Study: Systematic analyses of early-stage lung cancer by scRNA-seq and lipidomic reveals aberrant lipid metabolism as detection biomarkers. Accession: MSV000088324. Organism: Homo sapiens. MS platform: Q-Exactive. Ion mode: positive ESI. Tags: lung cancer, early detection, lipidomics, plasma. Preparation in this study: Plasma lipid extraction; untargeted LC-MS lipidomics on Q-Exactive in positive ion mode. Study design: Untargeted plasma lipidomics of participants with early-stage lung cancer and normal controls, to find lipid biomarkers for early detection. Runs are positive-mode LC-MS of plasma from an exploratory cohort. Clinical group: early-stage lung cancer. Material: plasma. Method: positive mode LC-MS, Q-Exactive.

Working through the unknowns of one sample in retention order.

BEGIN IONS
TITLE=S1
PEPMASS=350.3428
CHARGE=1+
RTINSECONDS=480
59.061 27
69.071 16 C5H9+
80.949 4
86.097 31 C5H12N+
91.928 15
91.935 18
112.076 29 C6H10NO+
127.864 3
154.123 4 C9H16NO+
168.139 4 C10H18NO+
346.701 4
350.342 100 precursor
END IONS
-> C23H44NO+; most likely C23H43NO as [M+H]+. No structure assigned.

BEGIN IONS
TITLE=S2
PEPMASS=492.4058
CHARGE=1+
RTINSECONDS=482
59.061 23
85.102 14 C6H13+
102.128 100
END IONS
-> Best ion formula, uncertain: C30H54NO4+.

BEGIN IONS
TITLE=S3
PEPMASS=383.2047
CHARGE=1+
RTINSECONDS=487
57.071 3 C4H9+
59.061 13
81.071 15 C6H9+
87.045 3 C4H7O2+
91.932 22
95.086 3 C7H11+
103.076 19 C5H11O2+
107.050 3 C7H7O+
163.134 2 C8H19O3+
327.145 2 C14H24NaO7+ (loss of C4H8)
383.204 100 precursor
END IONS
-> Best ion formula, uncertain: C18H32NaO7+. Another ion of the same compound would help confirm this.

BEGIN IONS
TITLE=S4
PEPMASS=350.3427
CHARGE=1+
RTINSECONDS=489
57.903 3
59.061 20
64.969 3
69.071 16 C5H9+
80.949 4
84.091 3
86.097 28 C5H12N+
91.930 7
112.076 20 C6H10NO+
154.123 5 C9H16NO+
184.984 4
225.052 3
350.342 100 precursor
END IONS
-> C23H44NO+; most likely C23H43NO as [M+H]+. No structure assigned.

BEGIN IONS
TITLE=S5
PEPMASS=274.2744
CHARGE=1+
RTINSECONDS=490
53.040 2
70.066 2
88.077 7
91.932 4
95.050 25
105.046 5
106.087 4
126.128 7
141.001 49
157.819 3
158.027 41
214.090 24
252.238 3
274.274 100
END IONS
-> Ion formula C16H36NO2+; adduct and structure open.

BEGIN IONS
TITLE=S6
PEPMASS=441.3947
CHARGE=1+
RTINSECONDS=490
57.071 17 C4H9+
59.061 100
71.086 31 C5H11+
85.102 8 C6H13+
87.045 5 C4H7O2+
88.113 6
91.932 5
97.091 4
101.060 28 C5H9O2+
111.044 20 C6H7O2+
129.055 25 C6H9O3+
147.066 22 C6H11O4+
414.239 4
END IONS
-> C27H53O4+; most likely C27H52O4 as [M+H]+. No structure assigned. Class: Fatty Acyls.
Ranked candidates for C27H52O4 [M+H]+: 0.14 CCCCCCCCCCCCCOC(=O)CCCCC(=O)OCCCCCCCC (in silico); 0.86 other

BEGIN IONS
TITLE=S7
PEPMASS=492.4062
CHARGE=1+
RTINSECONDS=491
59.061 21
85.102 16 C6H13+
88.113 6 C5H14N+
102.128 100 C6H16N+
END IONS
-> Best ion formula, uncertain: C30H54NO4+.

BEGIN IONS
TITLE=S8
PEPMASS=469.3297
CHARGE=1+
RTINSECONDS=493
57.071 23 C4H9+
59.061 9
71.086 32 C5H11+
85.102 11 C6H13+
91.928 25
91.934 28
101.060 8 C5H9O2+
111.045 8 C6H7O2+
147.065 7 C6H11O4+
329.171 6 C18H26NaO4+
469.328 100 precursor
END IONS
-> Best ion formula, uncertain: C28H46NaO4+. Another ion of the same compound would help confirm this.

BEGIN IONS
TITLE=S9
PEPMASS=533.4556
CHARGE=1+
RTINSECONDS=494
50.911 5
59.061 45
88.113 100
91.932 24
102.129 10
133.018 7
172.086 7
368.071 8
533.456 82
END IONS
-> Ion formula C32H62NaO4+; adduct and structure open. Another ion of the same compound would help confirm this. Some main peaks are unassigned, so the spectrum may be mixed.

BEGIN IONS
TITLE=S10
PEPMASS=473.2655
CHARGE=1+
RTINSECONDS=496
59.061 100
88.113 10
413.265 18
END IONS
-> By mass alone: 88.113 C5H14N+, 59.061 C2H7N2+. Tentative formulas, best first: C26H37N2O6+, score 0.13.

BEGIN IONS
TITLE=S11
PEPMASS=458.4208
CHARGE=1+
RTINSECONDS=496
57.071 18 C4H9+
59.050 10 C3H7O+
59.061 14
71.086 37 C5H11+
81.071 10 C6H9+
85.102 9 C6H13+
88.113 12 C5H14N+
91.932 69
98.097 41 C6H12N+
101.060 11 C5H9O2+
111.045 28 C6H7O2+
117.999 8
129.055 17 C6H9O3+
136.847 8
156.138 18 C9H18NO+
174.149 83 C9H20NO2+
325.312 41 C21H41O2+
458.421 100 precursor
END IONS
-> Best ion formula, uncertain: C27H56NO4+. This scan alone may not settle the call.

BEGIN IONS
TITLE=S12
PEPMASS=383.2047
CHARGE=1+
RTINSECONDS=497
57.071 2 C4H9+
59.050 5 C3H7O+
59.061 10
67.055 2 C5H7+
81.071 15 C6H9+
87.045 8 C4H7O2+
88.113 3
91.931 11
95.086 4 C7H11+
102.128 2
103.076 23 C5H11O2+
107.049 3 C7H7O+
157.102 2 C12H13+
175.132 2
253.885 2
327.141 2 C14H24NaO7+ (loss of C4H8)
375.804 2
383.204 100 precursor
END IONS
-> [M+Na]+ of C18H32O7; best candidate, uncertain: Tributyl citrate, CCCCOC(=O)CC(O)(CC(=O)OCCCC)C(=O)OCCCC. This scan alone may not settle the call.
Ranked candidates for C18H32O7 [M+Na]+: 0.68 Tributyl citrate, CCCCOC(=O)CC(O)(CC(=O)OCCCC)C(=O)OCCCC; 0.32 other

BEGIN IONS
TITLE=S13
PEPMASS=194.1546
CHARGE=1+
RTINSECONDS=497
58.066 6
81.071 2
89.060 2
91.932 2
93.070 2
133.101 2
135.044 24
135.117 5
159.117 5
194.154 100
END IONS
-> C12H20NO+; most likely C12H19NO as [M+H]+. No structure assigned.

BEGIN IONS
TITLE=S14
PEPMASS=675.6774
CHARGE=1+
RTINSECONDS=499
69.071 26 C5H9+
71.086 16 C5H11+
81.071 19 C6H9+
83.086 14 C6H11+
91.930 35
95.086 21 C7H11+
97.102 23 C7H13+
100.077 6 C5H10NO+
107.086 5 C8H11+
114.092 7 C6H12NO+
121.102 9 C9H13+
135.117 14 C10H15+
149.133 5 C11H17+
321.315 15 C22H41O+
338.342 100 C22H44NO+
339.346 18
557.162 24
616.177 40
END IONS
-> Ion formula C44H87N2O2+; adduct and structure open. This scan alone may not settle the call.

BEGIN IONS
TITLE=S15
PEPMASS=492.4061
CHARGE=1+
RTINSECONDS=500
59.061 12
85.102 12 C6H13+
88.113 4
102.128 100
END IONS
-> Best ion formula, uncertain: C30H54NO4+.

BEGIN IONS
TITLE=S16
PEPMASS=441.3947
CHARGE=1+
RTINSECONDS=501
57.071 47 C4H9+
59.061 100
71.086 64 C5H11+
83.050 8 C5H7O+
85.102 23 C6H13+
87.045 7 C4H7O2+
91.931 52
101.060 36 C5H9O2+
107.925 5
111.045 37 C6H7O2+
114.154 5
129.055 48 C6H9O3+
147.066 44 C6H11O4+
156.046 6
205.012 5
320.259 6
END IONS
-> C27H53O4+; most likely C27H52O4 as [M+H]+. No structure assigned. Class: Fatty Acyls.
Ranked candidates for C27H52O4 [M+H]+: 0.14 CCCCCCCCCCCCCOC(=O)CCCCC(=O)OCCCCCCCC (in silico); 0.86 other

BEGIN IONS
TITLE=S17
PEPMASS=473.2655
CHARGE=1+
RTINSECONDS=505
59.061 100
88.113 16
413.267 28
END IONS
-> By mass alone: 88.113 C5H14N+, 59.061 C2H7N2+. Tentative formulas, best first: C26H37N2O6+, score 0.19.

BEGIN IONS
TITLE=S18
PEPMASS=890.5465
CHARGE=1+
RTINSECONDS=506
86.097 21 C5H12N+
91.929 5
125.000 11
184.074 100
890.542 5
END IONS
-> Best ion formula, uncertain: C47H82NNaO11P+. Another ion of the same compound would help confirm this.

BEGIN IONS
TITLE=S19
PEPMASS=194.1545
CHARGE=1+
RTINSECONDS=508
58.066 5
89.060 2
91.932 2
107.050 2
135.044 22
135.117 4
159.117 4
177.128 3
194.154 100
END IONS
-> C12H20NO+; most likely C12H19NO as [M+H]+. No structure assigned.

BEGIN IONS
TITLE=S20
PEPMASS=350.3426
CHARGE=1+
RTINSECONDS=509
59.061 18
69.071 14 C5H9+
86.097 27 C5H12N+
91.932 15
112.076 19 C6H10NO+
157.159 4 C10H21O+
350.342 100 precursor
END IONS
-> C23H44NO+; most likely C23H43NO as [M+H]+. No structure assigned. Class: Piperidines.

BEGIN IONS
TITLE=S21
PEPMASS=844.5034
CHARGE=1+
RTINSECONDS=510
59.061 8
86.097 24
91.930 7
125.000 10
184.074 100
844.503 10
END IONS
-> By mass alone: 86.097 C5H12N+, 59.061 C2H7N2+.

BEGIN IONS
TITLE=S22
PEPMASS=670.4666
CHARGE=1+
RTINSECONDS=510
57.071 10 C4H9+
71.087 11 C5H11+
73.029 6 C3H5O2+
83.086 5 C6H11+
85.102 5 C6H13+
95.086 5 C7H11+
111.045 5 C6H7O2+
119.086 100 C9H11+
120.090 5
129.055 10 C6H9O3+
135.081 11 C9H11O+
239.238 12 C16H31O+
385.298 17 C22H41O5+
501.356 5 C31H49O5+
519.368 21 C31H51O6+
END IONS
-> C40H64NO7+; most likely C40H60O7 as [M+NH4]+. No structure assigned.

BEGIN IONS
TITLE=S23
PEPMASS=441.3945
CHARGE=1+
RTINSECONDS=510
57.071 45 C4H9+
59.061 100
71.086 44 C5H11+
85.102 13 C6H13+
87.045 7 C4H7O2+
88.113 10
91.929 35
101.060 50 C5H9O2+
111.045 29 C6H7O2+
129.055 45 C6H9O3+
147.065 36 C6H11O4+
338.084 6
END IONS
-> C27H53O4+; most likely C27H52O4 as [M+H]+. No structure assigned.
Ranked candidates for C27H52O4 [M+H]+: 0.14 CCCCCCCCCCCCCOC(=O)CCCCC(=O)OCCCCCCCC (in silico); 0.86 other

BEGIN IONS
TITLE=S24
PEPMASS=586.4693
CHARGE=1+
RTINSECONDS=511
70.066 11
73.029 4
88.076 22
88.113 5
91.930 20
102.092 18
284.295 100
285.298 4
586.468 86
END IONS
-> Tentative formulas, best first: C33H64NO7+, score 0.52. Top candidate: [M+H]+ of C33H63NO7. If C33H64NO7+: peaks explained: 284.295 C18H38NO+, 102.092 C5H12NO+, 88.113 C5H14N+, 88.076 C4H10NO+, 73.029 C3H5O2+, 70.066 C4H8N+.

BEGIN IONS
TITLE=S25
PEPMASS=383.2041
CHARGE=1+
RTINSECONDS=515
59.050 8 C3H7O+
59.061 23
69.071 5 C5H9+
71.087 4 C5H11+
81.071 38 C6H9+
83.086 5 C6H11+
87.045 7 C4H7O2+
91.933 28
93.071 7 C7H9+
95.086 7 C7H11+
103.076 41 C5H11O2+ (*C(=O)OCCCC)
107.050 10 C7H7O+
211.934 5
374.881 5
383.204 100 precursor
END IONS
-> [M+Na]+ of C18H32O7, probably Tributyl citrate, CCCCOC(=O)CC(O)(CC(=O)OCCCC)C(=O)OCCCC. Another ion of the same compound would help confirm this.
